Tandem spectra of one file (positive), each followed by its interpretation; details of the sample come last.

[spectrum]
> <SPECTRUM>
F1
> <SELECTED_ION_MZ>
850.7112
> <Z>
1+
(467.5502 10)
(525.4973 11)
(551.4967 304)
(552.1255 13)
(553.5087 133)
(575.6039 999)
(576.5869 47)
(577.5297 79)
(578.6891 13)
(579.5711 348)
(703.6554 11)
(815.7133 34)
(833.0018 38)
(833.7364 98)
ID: Ion formula probably C51H96NO8+. This scan alone may not settle the call. It comes off at 25.4 min.

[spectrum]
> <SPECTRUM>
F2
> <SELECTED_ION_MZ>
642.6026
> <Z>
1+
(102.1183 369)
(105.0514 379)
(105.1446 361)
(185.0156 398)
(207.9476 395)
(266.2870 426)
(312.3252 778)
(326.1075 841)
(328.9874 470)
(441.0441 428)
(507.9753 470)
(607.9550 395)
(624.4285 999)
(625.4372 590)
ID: Ion formula C39H80NO5+; adduct and structure open. It comes off at 25.4 min.

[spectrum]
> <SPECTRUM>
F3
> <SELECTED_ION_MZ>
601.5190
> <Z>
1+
(91.0541 44) C7H7+
(93.0697 122) C7H9+
(95.0853 618) C7H11+
(97.1010 198) C7H13+
(105.0697 46) C8H9+
(107.0855 127) C8H11+
(109.1012 352) C8H13+
(111.1168 84) C8H15+
(113.0960 57) C7H13O+
(119.0853 54) C9H11+
(121.1012 267) C9H13+
(123.1169 181) C9H15+
(133.1012 87) C10H13+
(135.1170 258) C10H15+
(137.1326 112) C10H17+
(139.1120 57) C9H15O+
(147.1170 71) C11H15+
(149.1326 170) C11H17+
(151.1482 61) C11H19+
(161.1325 90) C12H17+
(163.1483 107) C12H19+
(175.1484 58) C13H19+
(245.2265 68) C18H29+
(247.2423 82) C18H31+
(263.2370 105) C18H31O+
(265.2530 200) C18H33O+
(339.2893 46) C21H39O3+
(601.5194 999) precursor
ID: C39H69O4+; most likely C39H70O5 as [M+H-H2O]+. No structure assigned. It comes off at 25.4 min.

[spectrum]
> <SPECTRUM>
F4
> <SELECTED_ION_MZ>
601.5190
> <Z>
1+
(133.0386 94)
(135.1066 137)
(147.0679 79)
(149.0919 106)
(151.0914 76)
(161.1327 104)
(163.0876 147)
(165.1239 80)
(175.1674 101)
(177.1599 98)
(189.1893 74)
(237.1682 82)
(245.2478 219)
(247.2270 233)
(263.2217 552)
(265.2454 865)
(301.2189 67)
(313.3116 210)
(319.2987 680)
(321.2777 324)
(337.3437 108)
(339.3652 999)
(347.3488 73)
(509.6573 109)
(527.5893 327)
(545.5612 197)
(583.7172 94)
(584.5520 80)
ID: Ion formula probably C39H69O4+. It comes off at 25.4 min.

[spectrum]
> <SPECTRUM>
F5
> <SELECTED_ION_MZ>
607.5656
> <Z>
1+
(93.0697 17)
(95.0853 838) C7H11+
(97.1010 374) C7H13+
(109.1011 519) C8H13+
(111.1168 187) C8H15+
(116.0516 12)
(121.1012 23)
(123.1169 291) C9H15+
(125.1325 44) C9H17+
(135.1172 15)
(137.1326 137) C10H17+
(151.1480 64) C11H19+
(163.0720 11)
(165.1641 34) C12H21+
(179.1781 21)
(193.1947 19)
(249.2575 72) C18H33+
(267.2683 181) C18H35O+
(274.7312 14)
(340.3578 23)
(393.7173 11)
(402.2758 11)
(439.2018 46)
(487.3238 11)
(495.2665 100)
(510.7690 13)
(577.8490 11)
(607.5665 999) precursor
ID: Ion formula C39H75O4+; adduct and structure open. It comes off at 25.5 min.

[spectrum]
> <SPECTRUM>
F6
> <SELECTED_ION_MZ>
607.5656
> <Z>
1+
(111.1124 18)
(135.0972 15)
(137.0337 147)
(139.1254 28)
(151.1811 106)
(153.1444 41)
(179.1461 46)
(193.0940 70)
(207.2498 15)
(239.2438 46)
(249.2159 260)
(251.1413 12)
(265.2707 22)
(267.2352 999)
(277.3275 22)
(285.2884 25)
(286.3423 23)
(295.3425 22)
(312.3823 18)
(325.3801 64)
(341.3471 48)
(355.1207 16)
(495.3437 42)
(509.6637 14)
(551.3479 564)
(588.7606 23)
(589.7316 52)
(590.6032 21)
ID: Ion formula C39H75O4+; adduct and structure open. This scan alone may not settle the call. It comes off at 25.5 min.

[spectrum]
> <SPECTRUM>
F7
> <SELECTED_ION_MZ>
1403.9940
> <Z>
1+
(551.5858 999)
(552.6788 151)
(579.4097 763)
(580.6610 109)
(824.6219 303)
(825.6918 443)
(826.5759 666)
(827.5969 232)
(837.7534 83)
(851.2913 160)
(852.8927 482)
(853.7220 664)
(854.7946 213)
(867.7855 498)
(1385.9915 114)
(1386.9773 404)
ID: Ion formula probably C77H145O17P2+. Another ion of the same compound would help confirm this. Much of the strong signal is not assigned to this ion. It comes off at 25.5 min.

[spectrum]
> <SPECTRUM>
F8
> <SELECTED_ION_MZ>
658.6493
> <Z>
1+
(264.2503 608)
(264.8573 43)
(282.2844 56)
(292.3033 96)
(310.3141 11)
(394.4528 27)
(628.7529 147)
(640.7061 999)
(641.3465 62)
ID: Ion formula C44H84NO2+; adduct and structure open. This scan alone may not settle the call. Much of the strong signal is not assigned to this ion. It comes off at 25.5 min.

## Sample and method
Source: Homo sapiens
Instrument: LTQ Orbitrap Velos
Time: 72 h
Strain: Huh7 cell line
Material: cultured cells (lipid extract)
Treatment: vehicle (DMSO)
Method: positive ion mode lipidomics, LC-MS/MS
Data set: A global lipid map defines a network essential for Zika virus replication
Tags: lipidomics, Zika virus
